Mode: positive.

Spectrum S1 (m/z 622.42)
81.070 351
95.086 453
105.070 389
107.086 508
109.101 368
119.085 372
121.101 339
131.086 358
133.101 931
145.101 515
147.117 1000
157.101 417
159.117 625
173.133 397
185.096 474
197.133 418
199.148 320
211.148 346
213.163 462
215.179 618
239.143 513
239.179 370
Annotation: Small ions: 173.133 C13H17+, 157.101 C12H13+, 131.086 C10H11+, 119.085 C9H11+, 109.101 C8H13+, 107.086 C8H11+, 105.070 C8H9+, 95.086 C7H11+, 81.070 C6H9+. Elutes at 364 s.

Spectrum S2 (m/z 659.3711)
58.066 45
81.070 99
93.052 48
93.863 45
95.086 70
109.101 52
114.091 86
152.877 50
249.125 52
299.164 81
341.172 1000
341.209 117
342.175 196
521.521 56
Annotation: Small ions: 114.091 C6H12NO+, 109.101 C8H13+, 95.086 C7H11+, 81.070 C6H9+. Elutes at 366 s.

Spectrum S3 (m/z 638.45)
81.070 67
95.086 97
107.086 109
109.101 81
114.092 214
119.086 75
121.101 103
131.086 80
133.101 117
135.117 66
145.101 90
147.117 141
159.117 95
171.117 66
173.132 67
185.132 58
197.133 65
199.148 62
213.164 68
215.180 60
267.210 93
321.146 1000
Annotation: Small ions: 173.132 C13H17+, 171.117 C13H15+, 131.086 C10H11+, 119.086 C9H11+, 114.092 C6H12NO+, 109.101 C8H13+, 107.086 C8H11+, 95.086 C7H11+, 81.070 C6H9+. Elutes at 368 s.

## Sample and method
Organism or sample type: Euphorbiaceae
Mass spectrometer: Q-Exactive Plus
Preparation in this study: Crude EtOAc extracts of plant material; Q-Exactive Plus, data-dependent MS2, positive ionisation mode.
Material: plant crude extract
Setting: New Caledonia
Extract: ethyl acetate
Method: Q-Exactive Plus, ddMS2, positive mode
Project: New Caledonian Euphorbiaceae part1
